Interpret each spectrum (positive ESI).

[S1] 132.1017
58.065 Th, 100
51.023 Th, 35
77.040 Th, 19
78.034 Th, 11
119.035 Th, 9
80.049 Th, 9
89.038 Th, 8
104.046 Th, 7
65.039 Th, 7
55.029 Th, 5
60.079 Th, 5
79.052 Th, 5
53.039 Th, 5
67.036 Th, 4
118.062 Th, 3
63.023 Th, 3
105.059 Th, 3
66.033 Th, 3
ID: Ion C6H14NO2+, likely [M+H]+ of C6H13NO2; structure open. Elutes at 0.5 min.
Structure candidates for C6H13NO2 [M+H]+, most likely first: Alanine betaine, CC(C(=O)[O-])[N+](C)(C)C, p=0.10; other, p=0.90
Assigned peaks: 51.023 = C4H3+; 53.039 = C4H5+; 58.065 = C3H8N+; 65.039 = C5H5+; 80.049 = C5H6N+

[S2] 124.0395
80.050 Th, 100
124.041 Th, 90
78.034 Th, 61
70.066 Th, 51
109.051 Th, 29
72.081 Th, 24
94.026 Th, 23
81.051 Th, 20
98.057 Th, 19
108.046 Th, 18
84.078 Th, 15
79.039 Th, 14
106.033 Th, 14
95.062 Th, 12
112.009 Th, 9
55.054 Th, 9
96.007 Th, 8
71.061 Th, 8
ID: Losses from the precursor: CO2 to 80.050, CH2O2 to 78.034. Small ions: 80.050 C5H6N+, 78.034 C5H4N+. Formula: undetermined. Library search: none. Elutes at 0.5 min.

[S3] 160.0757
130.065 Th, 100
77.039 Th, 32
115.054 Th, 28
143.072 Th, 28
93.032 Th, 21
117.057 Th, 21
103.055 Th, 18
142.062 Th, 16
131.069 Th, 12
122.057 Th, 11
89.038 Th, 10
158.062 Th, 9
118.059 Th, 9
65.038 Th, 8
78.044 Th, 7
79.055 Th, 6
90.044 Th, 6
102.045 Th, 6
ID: [M+H]+ of C10H9NO; best candidate, uncertain: quinolin-4-ylmethanol, OCc1ccnc2ccccc12. Class: Quinolines and derivatives. Elutes at 0.5 min.
Structure candidates for C10H9NO [M+H]+, most likely first: quinolin-4-ylmethanol, OCc1ccnc2ccccc12, p=0.54; other, p=0.46
Assigned peaks: 65.038 = C5H5+; 77.039 = C6H5+; 79.055 = C6H7+; 89.038 = C7H5+; 93.032 = C6H5O+; 103.055 = C8H7+; 115.054 = C9H7+; 130.065 = C9H8N+

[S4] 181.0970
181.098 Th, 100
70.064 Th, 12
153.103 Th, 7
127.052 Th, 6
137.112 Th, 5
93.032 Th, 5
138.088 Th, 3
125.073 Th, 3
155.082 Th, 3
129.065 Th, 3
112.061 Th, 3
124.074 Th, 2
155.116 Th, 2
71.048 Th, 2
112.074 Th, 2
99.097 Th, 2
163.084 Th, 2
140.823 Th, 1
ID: The ion is C9H13N2O2+. A better scan would help confirm this. Elutes at 0.5 min.
Assigned peaks: 70.064 = C4H8N+; 71.048 = C4H7O+; 93.032 = C6H5O+; 112.074 = C6H10NO+; 124.074 = C7H10NO+; 129.065 = C5H9N2O2+; 153.103 = C8H13N2O+; 155.082 = C7H11N2O2+; 181.098 = precursor

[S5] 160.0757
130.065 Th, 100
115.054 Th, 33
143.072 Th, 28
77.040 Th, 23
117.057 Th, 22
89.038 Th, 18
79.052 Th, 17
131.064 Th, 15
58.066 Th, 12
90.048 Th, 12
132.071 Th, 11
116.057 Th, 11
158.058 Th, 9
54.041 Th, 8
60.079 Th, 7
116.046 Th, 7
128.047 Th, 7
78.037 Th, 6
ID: [M+H]+ of C10H9NO; best candidate, uncertain: quinolin-4-ylmethanol, OCc1ccnc2ccccc12. A better scan would help confirm this. Elutes at 0.6 min.
Structure candidates for C10H9NO [M+H]+, most likely first: quinolin-4-ylmethanol, OCc1ccnc2ccccc12, p=0.60; other, p=0.40
Assigned peaks: 77.040 = C6H5+; 89.038 = C7H5+; 115.054 = C9H7+; 130.065 = C9H8N+

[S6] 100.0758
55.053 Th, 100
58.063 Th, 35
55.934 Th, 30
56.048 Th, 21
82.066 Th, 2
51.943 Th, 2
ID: Ion C5H10NO+, likely [M+H]+ of C5H9NO; structure open. A better scan would help confirm this. Elutes at 0.6 min.
Assigned peaks: 55.053 = C4H7+; 58.063 = C3H8N+

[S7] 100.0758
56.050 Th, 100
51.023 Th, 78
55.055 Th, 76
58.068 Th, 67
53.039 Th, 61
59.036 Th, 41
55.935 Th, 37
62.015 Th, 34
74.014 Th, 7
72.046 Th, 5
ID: Best ion formula, uncertain: C5H10NO+. Elutes at 0.7 min.
Assigned peaks: 51.023 = C4H3+; 53.039 = C4H5+; 55.055 = C4H7+; 56.050 = C3H6N+; 72.046 = C3H6NO+

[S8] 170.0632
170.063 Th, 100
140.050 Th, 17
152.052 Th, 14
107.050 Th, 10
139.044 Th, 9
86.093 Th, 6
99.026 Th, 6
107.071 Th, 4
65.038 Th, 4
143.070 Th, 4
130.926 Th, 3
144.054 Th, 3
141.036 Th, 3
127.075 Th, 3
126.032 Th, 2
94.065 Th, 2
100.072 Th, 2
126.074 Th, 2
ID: Ion C8H12NOS+, likely [M+H]+ of C8H11NOS; structure open. Elutes at 0.7 min.

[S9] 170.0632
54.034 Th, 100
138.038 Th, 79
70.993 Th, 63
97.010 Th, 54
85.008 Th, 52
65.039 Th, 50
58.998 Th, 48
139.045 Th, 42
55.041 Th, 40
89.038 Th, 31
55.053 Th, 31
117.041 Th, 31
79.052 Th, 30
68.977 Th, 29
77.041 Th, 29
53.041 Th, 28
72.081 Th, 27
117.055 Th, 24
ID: Ion C8H12NOS+, likely [M+H]+ of C8H11NOS; structure open. Elutes at 0.7 min.
Assigned peaks: 54.034 = C3H4N+; 55.053 = C4H7+; 65.039 = C5H5+; 70.993 = C3H3S+; 72.081 = C4H10N+; 77.041 = C3H9S+; 89.038 = C7H5+; 97.010 = C5H5S+; 138.038 = C7H8NS+

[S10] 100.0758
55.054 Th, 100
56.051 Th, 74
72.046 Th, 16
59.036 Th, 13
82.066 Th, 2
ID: Best ion formula, uncertain: C5H10NO+. Elutes at 0.7 min.
Assigned peaks: 55.054 = C4H7+; 72.046 = C3H6NO+

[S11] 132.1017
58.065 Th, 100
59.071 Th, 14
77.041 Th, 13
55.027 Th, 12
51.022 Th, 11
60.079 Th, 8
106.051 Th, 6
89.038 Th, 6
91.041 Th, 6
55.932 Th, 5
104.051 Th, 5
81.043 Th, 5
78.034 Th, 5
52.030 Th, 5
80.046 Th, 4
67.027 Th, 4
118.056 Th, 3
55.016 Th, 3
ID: The ion is C6H14NO2+. A better scan would help confirm this. Elutes at 0.7 min.
Assigned peaks: 51.022 = C4H3+; 58.065 = C3H8N+; 60.079 = C3H10N+

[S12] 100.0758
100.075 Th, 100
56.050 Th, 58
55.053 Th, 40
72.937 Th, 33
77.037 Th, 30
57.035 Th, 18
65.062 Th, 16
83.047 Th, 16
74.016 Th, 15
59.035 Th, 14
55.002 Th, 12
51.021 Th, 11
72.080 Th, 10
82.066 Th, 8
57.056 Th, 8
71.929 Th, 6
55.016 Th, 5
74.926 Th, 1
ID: Ion C5H10NO+, likely [M+H]+ of C5H9NO; structure open. Elutes at 0.8 min.
Assigned peaks: 51.021 = C4H3+; 55.053 = C4H7+; 56.050 = C3H6N+; 57.035 = C3H5O+; 72.080 = C4H10N+; 82.066 = C5H8N+; 83.047 = C5H7O+; 100.075 = precursor

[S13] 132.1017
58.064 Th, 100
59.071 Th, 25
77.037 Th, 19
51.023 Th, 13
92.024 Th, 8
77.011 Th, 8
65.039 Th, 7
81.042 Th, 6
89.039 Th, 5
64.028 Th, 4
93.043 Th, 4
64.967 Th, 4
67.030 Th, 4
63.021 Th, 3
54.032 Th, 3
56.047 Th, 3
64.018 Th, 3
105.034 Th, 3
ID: Ion C6H14NO2+, likely [M+H]+ of C6H13NO2; structure open. A better scan would help confirm this. Elutes at 0.8 min.
Assigned peaks: 51.023 = C4H3+; 58.064 = C3H8N+; 65.039 = C5H5+

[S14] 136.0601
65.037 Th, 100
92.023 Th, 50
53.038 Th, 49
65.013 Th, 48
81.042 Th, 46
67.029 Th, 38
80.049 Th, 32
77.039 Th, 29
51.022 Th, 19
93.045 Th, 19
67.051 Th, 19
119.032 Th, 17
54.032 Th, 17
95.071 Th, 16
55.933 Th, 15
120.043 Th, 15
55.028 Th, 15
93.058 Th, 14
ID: Best ion formula, uncertain: C5H6N5+. Elutes at 0.8 min.

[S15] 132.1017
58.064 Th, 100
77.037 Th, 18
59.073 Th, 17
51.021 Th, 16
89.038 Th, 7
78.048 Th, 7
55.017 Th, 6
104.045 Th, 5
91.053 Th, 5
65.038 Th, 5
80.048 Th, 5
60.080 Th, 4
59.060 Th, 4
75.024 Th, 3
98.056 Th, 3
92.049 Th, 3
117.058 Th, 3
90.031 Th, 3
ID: Ion C6H14NO2+, likely [M+H]+ of C6H13NO2; structure open. Elutes at 0.8 min.
Structure candidates, most likely first: Alanine betaine, CC(C(=O)[O-])[N+](C)(C)C as [M+H]+, p=0.28; (2-methoxy-2-oxoethyl)-trimethylazanium, COC(=O)C[N+](C)(C)C as [M]+, p=0.07; Beta-alanine betaine, C[N+](C)(C)CCC(=O)[O-] as [M+H]+, p=0.04; (3-hydroxy-2-oxopropyl)-trimethylazanium, C[N+](C)(C)CC(=O)CO as [M]+, p=0.04; other, p=0.57
Assigned peaks: 51.021 = C4H3+; 55.017 = C3H3O+; 58.064 = C3H8N+; 60.080 = C3H10N+; 65.038 = C5H5+; 80.048 = C5H6N+

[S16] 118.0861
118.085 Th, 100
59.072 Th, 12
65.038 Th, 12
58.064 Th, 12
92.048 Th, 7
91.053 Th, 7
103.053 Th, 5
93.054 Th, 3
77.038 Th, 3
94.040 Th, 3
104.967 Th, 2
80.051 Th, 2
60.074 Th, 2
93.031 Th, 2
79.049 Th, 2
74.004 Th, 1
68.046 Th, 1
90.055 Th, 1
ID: The ion is C5H12NO2+. Elutes at 0.8 min.

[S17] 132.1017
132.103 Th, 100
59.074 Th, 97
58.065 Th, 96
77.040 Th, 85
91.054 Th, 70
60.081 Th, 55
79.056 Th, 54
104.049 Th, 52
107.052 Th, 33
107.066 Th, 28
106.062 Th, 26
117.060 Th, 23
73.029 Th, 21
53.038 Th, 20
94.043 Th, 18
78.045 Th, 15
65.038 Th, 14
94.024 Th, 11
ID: Losses from the precursor: C3H9N to 73.029. Small ions: 73.029 C3H5O2+, 60.081 C3H10N+, 58.065 C3H8N+. Candidate ion formulas, none certain: C6H14NO2+ (41% of fragment height). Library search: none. Elutes at 0.9 min.

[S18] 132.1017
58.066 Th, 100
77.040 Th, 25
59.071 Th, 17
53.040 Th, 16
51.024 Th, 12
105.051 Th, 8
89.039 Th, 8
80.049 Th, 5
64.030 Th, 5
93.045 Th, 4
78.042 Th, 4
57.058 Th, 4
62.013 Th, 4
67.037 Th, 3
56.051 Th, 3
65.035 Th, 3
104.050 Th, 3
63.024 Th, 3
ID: Ion C6H14NO2+, likely [M+H]+ of C6H13NO2; structure open. Elutes at 0.9 min.
Structure candidates, most likely first: Alanine betaine, CC(C(=O)[O-])[N+](C)(C)C as [M+H]+, p=0.28; (2-methoxy-2-oxoethyl)-trimethylazanium, COC(=O)C[N+](C)(C)C as [M]+, p=0.07; Beta-alanine betaine, C[N+](C)(C)CCC(=O)[O-] as [M+H]+, p=0.04; (3-hydroxy-2-oxopropyl)-trimethylazanium, C[N+](C)(C)CC(=O)CO as [M]+, p=0.04; other, p=0.57
Assigned peaks: 51.024 = C4H3+; 58.066 = C3H8N+; 80.049 = C5H6N+

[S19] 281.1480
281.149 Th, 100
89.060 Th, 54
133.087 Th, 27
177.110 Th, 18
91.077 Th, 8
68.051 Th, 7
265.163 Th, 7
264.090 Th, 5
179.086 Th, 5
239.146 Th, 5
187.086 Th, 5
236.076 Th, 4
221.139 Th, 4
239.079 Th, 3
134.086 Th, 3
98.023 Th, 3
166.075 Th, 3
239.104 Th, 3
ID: Best ion formula, uncertain: C14H21N2O4+. Elutes at 0.9 min.
Assigned peaks: 98.023 = C4H4NO2+; 187.086 = C11H11N2O+; 239.104 = C11H15N2O4+; 281.149 = precursor

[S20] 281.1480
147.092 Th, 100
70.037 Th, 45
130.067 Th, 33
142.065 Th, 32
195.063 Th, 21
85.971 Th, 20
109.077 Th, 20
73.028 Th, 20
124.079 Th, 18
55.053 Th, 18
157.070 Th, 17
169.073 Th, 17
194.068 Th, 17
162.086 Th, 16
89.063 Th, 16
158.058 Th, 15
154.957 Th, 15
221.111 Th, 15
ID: Small ions: 109.077 C6H9N2+, 73.028 C3H5O2+, 55.053 C4H7+. Formula: undetermined. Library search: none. Elutes at 0.9 min.

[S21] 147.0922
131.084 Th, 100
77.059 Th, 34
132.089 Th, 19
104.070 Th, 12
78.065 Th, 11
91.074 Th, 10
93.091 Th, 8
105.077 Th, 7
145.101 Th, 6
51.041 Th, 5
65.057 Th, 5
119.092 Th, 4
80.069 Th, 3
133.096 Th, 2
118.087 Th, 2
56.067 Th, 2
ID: Best ion formula, uncertain: C9H11N2+. A better scan would help confirm this. Much of the strong signal is not assigned to this ion. Elutes at 0.9 min.

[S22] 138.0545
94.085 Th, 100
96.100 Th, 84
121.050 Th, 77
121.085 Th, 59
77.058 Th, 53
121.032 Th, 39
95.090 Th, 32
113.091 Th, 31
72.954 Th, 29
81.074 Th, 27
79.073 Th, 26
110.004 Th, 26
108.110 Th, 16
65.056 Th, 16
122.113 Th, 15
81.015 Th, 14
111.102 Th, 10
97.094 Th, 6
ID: The ion is C7H8NO2+. A better scan would help confirm this. Elutes at 0.9 min.

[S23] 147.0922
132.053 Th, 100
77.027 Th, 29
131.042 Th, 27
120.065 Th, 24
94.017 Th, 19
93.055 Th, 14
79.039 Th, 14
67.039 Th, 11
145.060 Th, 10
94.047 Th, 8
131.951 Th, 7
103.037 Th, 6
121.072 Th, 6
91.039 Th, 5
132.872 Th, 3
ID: Best ion formula, uncertain: C9H11N2+. A better scan would help confirm this. Elutes at 1.0 min.

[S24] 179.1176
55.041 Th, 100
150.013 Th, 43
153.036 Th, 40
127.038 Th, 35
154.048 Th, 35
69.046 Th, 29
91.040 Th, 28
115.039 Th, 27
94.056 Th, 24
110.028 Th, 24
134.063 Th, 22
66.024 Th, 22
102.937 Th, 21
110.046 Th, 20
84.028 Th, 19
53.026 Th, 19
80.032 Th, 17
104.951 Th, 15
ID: Small ions: 69.046 C3H5N2+. Formula: undetermined. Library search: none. Elutes at 1.0 min.

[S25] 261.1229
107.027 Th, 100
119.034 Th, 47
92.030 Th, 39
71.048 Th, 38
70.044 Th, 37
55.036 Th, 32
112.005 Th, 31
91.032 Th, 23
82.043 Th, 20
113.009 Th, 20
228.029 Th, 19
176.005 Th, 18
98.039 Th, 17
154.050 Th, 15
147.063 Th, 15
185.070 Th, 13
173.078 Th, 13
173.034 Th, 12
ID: Best ion formula, uncertain: C14H17N2O3+. A better scan would help confirm this. Much of the strong signal is not assigned to this ion. Elutes at 1.0 min.

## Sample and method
Species: Antarctic bacteria
Mass spectrometer: Agilent QTOF
Study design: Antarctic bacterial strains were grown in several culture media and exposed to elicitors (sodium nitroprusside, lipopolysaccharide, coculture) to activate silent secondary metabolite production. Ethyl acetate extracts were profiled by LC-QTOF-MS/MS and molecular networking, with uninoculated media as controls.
Treatment: sodium nitroprusside (SNP)
Project: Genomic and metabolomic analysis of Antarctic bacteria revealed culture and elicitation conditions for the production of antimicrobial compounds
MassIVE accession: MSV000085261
